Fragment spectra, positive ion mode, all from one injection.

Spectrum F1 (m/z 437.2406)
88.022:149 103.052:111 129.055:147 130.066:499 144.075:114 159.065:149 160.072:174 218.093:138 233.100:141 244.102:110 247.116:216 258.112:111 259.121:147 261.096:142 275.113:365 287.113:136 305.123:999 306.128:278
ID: Small ions: 144.075 C5H10N3O2+. RT = 1.4 min

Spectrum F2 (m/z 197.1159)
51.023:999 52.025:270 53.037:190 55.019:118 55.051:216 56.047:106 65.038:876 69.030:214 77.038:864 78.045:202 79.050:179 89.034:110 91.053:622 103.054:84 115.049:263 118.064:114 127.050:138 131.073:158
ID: Ion C11H17O3+, likely [M+H]+ of C11H16O3; structure open. RT = 1.4 min.
Peak assignments: 51.023 C4H3+ | 53.037 C4H5+ | 55.019 C3H3O+ | 65.038 C5H5+ | 77.038 C6H5+ | 91.053 C7H7+ | 103.054 C8H7+

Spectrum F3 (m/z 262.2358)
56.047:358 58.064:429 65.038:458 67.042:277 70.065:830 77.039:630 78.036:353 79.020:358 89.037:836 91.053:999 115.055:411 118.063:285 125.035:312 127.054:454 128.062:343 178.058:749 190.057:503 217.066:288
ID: Ion formula probably C14H32NO3+. A better scan would help confirm this. RT = 1.5 min

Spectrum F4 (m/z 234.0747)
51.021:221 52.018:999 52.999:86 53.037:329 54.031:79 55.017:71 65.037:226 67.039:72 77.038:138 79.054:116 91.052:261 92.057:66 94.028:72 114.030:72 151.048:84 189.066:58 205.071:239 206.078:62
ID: Ion formula probably C12H12NO4+. This spectrum alone may not be enough to confirm it. RT = 1.5 min.
Peak assignments: 51.021 C4H3+ | 52.018 C3H2N+ | 53.037 C4H5+ | 55.017 C3H3O+ | 65.037 C5H5+ | 77.038 C6H5+ | 79.054 C6H7+ | 94.028 C5H4NO+

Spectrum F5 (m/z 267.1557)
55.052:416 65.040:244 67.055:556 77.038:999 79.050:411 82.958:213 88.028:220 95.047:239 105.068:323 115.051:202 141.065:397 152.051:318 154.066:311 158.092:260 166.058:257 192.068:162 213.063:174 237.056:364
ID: Ion formula probably C15H23O4+. A better scan would help confirm this. Much of the strong signal is not assigned to this ion. RT = 1.5 min

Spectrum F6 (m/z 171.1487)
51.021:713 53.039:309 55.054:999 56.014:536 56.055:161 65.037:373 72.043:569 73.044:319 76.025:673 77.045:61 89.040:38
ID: Ion formula probably C9H19N2O+. RT = 1.6 min.
Peak assignments: 51.021 C4H3+ | 53.039 C4H5+ | 55.054 C4H7+ | 56.014 C2H2NO+ | 65.037 C5H5+ | 72.043 C3H6NO+

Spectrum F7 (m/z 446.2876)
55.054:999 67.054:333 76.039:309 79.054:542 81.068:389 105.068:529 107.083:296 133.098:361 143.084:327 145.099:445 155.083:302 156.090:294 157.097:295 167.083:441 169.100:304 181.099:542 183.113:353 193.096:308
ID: Ion formula probably C26H40NO5+. A better scan would help confirm this. RT = 1.6 min.
Peak assignments: 55.054 C4H7+ | 67.054 C5H7+ | 79.054 C6H7+ | 105.068 C8H9+ | 143.084 C11H11+ | 169.100 C13H13+

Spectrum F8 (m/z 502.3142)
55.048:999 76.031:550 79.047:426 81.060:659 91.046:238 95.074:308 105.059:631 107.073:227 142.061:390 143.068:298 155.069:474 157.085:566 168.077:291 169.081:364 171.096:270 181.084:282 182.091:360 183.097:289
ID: Ion formula probably C29H44NO6+. A better scan would help confirm this. Much of the strong signal is not assigned to this ion. RT = 1.6 min

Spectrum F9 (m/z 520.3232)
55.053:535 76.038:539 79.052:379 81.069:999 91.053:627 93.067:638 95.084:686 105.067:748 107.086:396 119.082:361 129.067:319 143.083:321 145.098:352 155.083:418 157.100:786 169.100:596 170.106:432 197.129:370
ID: Ion formula probably C29H46NO7+. Another ion of the same compound would help confirm this. RT = 1.6 min.
Peak assignments: 55.053 C4H7+ | 76.038 C2H6NO2+ | 79.052 C6H7+ | 81.069 C6H9+ | 91.053 C7H7+ | 95.084 C7H11+ | 107.086 C8H11+ | 157.100 C12H13+ | 169.100 C13H13+

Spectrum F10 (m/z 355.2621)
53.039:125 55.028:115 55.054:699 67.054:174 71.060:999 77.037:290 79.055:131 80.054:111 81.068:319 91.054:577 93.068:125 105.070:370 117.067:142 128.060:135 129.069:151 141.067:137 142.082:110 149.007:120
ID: Ion formula probably C20H36NO4+. What was isolated is the M+1 isotope of that ion. RT = 1.7 min

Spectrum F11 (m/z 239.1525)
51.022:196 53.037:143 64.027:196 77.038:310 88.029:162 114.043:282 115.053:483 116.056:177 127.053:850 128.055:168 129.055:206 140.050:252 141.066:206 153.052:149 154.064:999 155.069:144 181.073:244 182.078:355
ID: Ion formula probably C16H19N2+. A better scan would help confirm this. RT = 1.7 min.
Peak assignments: 51.022 C4H3+ | 53.037 C4H5+ | 77.038 C6H5+ | 115.053 C9H7+ | 127.053 C10H7+ | 140.050 C10H6N+ | 154.064 C11H8N+

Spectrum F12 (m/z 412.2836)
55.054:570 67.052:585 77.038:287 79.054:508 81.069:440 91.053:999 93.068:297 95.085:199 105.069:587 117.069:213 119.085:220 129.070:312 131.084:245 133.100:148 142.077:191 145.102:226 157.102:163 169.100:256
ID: Ion formula probably C26H38NO3+. Another ion of the same compound would help confirm this. RT = 1.7 min.
Peak assignments: 55.054 C4H7+ | 77.038 C6H5+ | 79.054 C6H7+ | 81.069 C6H9+ | 91.053 C7H7+ | 95.085 C7H11+ | 105.069 C8H9+ | 117.069 C9H9+ | 119.085 C9H11+ | 129.070 C10H9+ | 131.084 C10H11+ | 133.100 C10H13+ | 145.102 C11H13+ | 157.102 C12H13+ | 169.100 C13H13+

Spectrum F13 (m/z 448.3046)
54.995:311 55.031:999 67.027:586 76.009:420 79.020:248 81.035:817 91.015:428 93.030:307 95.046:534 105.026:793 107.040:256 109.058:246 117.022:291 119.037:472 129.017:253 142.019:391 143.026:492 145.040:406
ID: Ion formula C26H42NO5+; adduct and structure open. A better scan would help confirm this. Much of the strong signal is not assigned to this ion. RT = 1.7 min

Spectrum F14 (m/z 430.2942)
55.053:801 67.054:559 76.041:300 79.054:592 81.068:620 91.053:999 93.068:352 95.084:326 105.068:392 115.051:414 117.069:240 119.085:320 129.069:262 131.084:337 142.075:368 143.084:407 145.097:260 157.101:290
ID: Ion formula probably C26H40NO4+. RT = 1.7 min.
Peak assignments: 55.053 C4H7+ | 67.054 C5H7+ | 79.054 C6H7+ | 91.053 C7H7+ | 93.068 C7H9+ | 95.084 C7H11+ | 105.068 C8H9+ | 117.069 C9H9+ | 119.085 C9H11+ | 129.069 C10H9+ | 131.084 C10H11+ | 143.084 C11H11+ | 157.101 C12H13+

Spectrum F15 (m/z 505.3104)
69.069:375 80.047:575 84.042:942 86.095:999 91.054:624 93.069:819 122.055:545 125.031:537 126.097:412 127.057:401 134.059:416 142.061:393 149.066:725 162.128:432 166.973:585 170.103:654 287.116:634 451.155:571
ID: Small ions: 86.095 C5H12N+, 69.069 C5H9+. Commonly read as 86.095 (leucine or isoleucine immonium), though other structures fit. RT = 1.8 min

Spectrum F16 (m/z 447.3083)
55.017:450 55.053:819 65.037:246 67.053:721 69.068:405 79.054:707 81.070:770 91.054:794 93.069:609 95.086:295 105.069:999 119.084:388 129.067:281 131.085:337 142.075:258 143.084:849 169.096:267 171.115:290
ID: Ion C27H43O5+, likely [M+H]+ of C27H42O5; structure open. RT = 1.8 min.
Peak assignments: 55.017 C3H3O+ | 55.053 C4H7+ | 65.037 C5H5+ | 67.053 C5H7+ | 79.054 C6H7+ | 81.070 C6H9+ | 91.054 C7H7+ | 93.069 C7H9+ | 95.086 C7H11+ | 105.069 C8H9+ | 119.084 C9H11+ | 131.085 C10H11+ | 143.084 C11H11+ | 171.115 C13H15+

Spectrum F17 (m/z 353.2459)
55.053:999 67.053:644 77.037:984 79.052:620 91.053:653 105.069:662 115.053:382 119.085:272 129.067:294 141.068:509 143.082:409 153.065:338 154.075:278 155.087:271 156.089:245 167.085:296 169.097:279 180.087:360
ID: Ion formula probably C24H33O2+. RT = 1.8 min.
Ranked candidates for C24H32O2 [M+H]+: 0.22 CC(C=CC1CC1(C)c1ccc2c(c1)C(C)(C)CCC2(C)C)=CC(=O)O | 0.05 CCOC(=O)C=C(C)C=CC1=C(C#CC2=C(C)CCCC2(C)C)CCC1 | 0.04 COC(=O)C1CCC2CCC3C(=C2C1)C=CC1=C2CCCCC2CCC13 | 0.69 none of these
Peak assignments: 55.053 C4H7+ | 67.053 C5H7+ | 77.037 C6H5+ | 91.053 C7H7+ | 105.069 C8H9+ | 115.053 C9H7+ | 119.085 C9H11+ | 141.068 C11H9+ | 155.087 C12H11+ | 167.085 C13H11+

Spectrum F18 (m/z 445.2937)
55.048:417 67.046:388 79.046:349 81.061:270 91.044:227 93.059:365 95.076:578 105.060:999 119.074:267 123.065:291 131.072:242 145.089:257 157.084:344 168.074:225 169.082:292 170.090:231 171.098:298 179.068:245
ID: Ion formula C27H41O5+; adduct and structure open. A better scan would help confirm this. Much of the strong signal is not assigned to this ion. RT = 1.9 min

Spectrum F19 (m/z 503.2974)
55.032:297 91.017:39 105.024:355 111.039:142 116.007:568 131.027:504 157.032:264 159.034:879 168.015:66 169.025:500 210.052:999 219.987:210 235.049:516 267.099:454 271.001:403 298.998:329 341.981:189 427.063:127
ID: Ion formula probably C29H43O7+. Another ion of the same compound would help confirm this. Much of the strong signal is not assigned to this ion. RT = 1.9 min

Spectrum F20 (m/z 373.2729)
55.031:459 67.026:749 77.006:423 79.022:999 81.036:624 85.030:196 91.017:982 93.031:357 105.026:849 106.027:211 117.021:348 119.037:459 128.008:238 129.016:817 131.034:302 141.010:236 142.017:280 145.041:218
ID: Ion formula C24H37O3+; adduct and structure open. A better scan would help confirm this. Much of the strong signal is not assigned to this ion. RT = 1.9 min

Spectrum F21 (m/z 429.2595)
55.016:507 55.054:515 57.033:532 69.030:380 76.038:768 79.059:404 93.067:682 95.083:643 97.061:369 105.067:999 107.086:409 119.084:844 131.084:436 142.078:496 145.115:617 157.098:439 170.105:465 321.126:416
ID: Ion formula probably C24H38NaO5+. A better scan would help confirm this. RT = 1.9 min.
Ranked candidates for C24H38O5 [M+Na]+: 0.04 3-Dehydrocholic acid, CC(CCC(=O)O)C1CCC2C3C(O)CC4CC(=O)CCC4(C)C3CC(O)C12C | 0.03 Alfaprostol, COC(=O)CCCC=CCC1C(O)CC(O)C1C#CC(O)CCC1CCCCC1 | 0.03 C=C(C)C(=O)OCCCCCCC=COC=CCCCCCCOC(=O)C(=C)C | 0.90 none of these
Peak assignments: 55.054 C4H7+ | 57.033 C3H5O+ | 69.030 C2H6NaO+ | 97.061 C4H10NaO+ | 107.086 C8H11+ | 131.084 C10H11+

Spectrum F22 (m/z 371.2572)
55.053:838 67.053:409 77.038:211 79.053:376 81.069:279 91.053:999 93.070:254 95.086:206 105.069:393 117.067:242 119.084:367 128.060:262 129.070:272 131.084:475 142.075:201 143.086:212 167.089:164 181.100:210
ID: Ion C24H35O3+, likely [M+H]+ of C24H34O3; structure open. RT = 2.0 min.
Peak assignments: 55.053 C4H7+ | 67.053 C5H7+ | 77.038 C6H5+ | 79.053 C6H7+ | 81.069 C6H9+ | 91.053 C7H7+ | 93.070 C7H9+ | 95.086 C7H11+ | 105.069 C8H9+ | 119.084 C9H11+ | 129.070 C10H9+ | 131.084 C10H11+ | 143.086 C11H11+ | 181.100 C14H13+

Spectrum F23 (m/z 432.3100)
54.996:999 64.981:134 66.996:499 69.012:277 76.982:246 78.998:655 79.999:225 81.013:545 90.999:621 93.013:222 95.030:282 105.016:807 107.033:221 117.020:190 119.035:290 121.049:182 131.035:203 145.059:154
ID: Ion formula probably C26H42NO4+. A better scan would help confirm this. Much of the strong signal is not assigned to this ion. RT = 2.0 min

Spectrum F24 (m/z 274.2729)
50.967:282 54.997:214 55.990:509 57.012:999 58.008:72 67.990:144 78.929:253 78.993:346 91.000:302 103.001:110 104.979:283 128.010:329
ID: Ion formula probably C16H36NO2+. Much of the strong signal is not assigned to this ion. RT = 2.0 min

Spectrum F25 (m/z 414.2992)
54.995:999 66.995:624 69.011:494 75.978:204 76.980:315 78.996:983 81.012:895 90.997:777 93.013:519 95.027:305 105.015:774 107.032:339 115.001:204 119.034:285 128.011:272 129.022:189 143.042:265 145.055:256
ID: Ion formula C26H40NO3+; adduct and structure open. A better scan would help confirm this. Much of the strong signal is not assigned to this ion. RT = 2.0 min

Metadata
Sample origin: Antarctic bacteria
MS platform: Agilent QTOF
Study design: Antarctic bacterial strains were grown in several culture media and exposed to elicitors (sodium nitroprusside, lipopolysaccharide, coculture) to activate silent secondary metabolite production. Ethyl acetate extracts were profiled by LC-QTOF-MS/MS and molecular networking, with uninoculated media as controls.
This injection: medium: CGA
Data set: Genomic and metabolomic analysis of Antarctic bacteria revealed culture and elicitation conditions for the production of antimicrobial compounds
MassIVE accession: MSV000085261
